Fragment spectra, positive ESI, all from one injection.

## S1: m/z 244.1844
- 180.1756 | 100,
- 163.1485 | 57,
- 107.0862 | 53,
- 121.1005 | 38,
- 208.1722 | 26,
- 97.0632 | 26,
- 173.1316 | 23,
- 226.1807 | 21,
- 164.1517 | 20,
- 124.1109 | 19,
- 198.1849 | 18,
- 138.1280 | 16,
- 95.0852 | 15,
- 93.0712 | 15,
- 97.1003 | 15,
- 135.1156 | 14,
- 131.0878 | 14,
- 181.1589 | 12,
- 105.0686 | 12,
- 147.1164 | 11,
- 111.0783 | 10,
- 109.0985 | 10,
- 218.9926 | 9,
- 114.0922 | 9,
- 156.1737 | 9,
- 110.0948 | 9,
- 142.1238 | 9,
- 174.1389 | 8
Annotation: Small ions: 156.1737 C10H22N+, 97.1003 C7H13+, 93.0712 C7H9+. Formula: undetermined. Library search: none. RT 5.0 min.

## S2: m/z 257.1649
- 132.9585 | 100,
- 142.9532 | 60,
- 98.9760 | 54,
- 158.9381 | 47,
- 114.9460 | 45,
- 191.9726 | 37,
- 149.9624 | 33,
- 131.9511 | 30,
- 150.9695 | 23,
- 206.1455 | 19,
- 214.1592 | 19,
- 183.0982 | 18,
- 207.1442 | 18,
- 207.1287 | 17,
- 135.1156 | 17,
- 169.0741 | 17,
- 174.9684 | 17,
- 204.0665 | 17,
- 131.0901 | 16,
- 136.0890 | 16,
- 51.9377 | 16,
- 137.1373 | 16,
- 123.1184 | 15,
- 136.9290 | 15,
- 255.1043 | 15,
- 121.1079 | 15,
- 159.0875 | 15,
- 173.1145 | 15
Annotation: Mass differences fit HNCO to 214.1592. Small ions: 123.1184 C9H15+. Formula: undetermined. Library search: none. RT 5.1 min.

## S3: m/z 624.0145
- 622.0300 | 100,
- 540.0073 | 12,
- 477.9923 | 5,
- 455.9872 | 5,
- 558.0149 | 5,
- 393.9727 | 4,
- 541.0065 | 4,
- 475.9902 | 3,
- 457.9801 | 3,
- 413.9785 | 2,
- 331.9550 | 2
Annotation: Likely inorganic or metal-containing ion. A better scan would help confirm this. (p = 0.64). RT 6.0 min.

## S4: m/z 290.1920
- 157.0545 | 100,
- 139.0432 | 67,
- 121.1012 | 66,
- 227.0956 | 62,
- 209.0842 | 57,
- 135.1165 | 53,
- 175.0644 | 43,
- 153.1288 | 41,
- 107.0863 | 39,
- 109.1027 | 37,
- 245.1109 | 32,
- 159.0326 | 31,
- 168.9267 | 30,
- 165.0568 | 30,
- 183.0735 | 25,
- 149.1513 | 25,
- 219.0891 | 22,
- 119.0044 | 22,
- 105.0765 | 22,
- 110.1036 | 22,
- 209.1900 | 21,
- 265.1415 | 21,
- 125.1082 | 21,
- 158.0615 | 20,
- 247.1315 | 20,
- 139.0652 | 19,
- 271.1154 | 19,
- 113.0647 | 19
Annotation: Small ions: 125.1082 C7H13N2+, 109.1027 C8H13+, 107.0863 C8H11+. Formula: undetermined. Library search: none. RT 6.3 min.

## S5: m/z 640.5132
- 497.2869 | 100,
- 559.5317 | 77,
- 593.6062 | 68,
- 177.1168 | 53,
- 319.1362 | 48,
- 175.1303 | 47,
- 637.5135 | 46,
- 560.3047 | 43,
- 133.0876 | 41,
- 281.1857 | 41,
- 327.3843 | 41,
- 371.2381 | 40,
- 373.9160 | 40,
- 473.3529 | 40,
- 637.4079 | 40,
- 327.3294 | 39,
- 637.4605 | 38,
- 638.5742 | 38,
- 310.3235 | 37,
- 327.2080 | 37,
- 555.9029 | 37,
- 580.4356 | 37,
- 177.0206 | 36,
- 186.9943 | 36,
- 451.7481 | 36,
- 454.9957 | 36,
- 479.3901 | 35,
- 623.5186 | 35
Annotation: Tentative composition C37H70NO7+. Some main peaks are unassigned, so the spectrum may be mixed. RT 10.2 min.

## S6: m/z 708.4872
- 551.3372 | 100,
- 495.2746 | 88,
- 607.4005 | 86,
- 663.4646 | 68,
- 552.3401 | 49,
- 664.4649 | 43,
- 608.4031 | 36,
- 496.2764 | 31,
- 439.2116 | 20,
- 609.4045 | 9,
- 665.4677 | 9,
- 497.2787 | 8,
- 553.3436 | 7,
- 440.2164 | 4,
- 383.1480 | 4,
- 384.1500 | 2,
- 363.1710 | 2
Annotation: Mass differences fit CH3NO to 663.4646. Formula candidates: C36H70NO12+, score 0.25. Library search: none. RT 10.5 min.

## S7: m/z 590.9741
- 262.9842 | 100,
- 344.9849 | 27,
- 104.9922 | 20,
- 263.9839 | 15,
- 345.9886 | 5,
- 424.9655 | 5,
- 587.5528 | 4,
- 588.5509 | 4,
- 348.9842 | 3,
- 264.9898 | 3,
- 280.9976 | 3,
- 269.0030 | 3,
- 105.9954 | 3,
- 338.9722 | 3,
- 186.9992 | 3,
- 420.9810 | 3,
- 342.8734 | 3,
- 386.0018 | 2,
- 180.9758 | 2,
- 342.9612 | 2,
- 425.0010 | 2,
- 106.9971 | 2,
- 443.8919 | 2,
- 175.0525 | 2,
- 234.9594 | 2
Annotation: Likely inorganic or metal-containing ion. (p = 0.80). RT 10.7 min.

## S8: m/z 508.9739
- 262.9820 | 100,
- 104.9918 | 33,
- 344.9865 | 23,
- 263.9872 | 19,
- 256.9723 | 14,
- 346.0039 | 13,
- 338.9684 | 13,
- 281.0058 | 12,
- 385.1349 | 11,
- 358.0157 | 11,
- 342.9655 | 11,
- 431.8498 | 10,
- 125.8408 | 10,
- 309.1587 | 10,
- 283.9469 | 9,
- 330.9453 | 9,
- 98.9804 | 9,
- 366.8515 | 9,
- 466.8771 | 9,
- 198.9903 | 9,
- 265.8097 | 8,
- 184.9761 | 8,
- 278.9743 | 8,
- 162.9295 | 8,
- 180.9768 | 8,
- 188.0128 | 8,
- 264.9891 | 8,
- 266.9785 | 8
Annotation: Likely inorganic or metal-containing ion. A better scan would help confirm this. (p = 0.78). RT 10.7 min.

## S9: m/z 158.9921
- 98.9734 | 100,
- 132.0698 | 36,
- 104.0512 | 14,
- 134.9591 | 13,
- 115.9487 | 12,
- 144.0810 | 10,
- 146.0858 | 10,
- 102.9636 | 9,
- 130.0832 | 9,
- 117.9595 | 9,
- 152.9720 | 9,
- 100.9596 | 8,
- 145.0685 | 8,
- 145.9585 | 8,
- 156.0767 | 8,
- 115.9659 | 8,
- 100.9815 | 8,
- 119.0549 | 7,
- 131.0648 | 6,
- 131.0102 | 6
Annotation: Likely inorganic or metal-containing ion. A better scan would help confirm this. (p = 0.70). RT 10.8 min.

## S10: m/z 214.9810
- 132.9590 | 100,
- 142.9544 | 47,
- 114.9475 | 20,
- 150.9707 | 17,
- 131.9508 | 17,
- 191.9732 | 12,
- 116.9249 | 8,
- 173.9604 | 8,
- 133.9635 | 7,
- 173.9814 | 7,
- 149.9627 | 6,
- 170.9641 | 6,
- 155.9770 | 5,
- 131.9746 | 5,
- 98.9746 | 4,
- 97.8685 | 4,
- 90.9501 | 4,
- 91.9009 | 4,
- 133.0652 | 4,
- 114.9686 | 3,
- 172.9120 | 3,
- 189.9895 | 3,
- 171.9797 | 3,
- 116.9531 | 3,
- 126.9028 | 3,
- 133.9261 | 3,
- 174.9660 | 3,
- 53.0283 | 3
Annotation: Likely inorganic or metal-containing ion. (p = 0.80). RT 10.9 min.

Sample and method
Instrument: impact
Run details: method: injection 10 uL; extract: aerosol headspace collection; material: sea spray aerosol
Title: CAICE CARB C18 Aerosol Headspace Samples Maxis Impact LCMS Runs
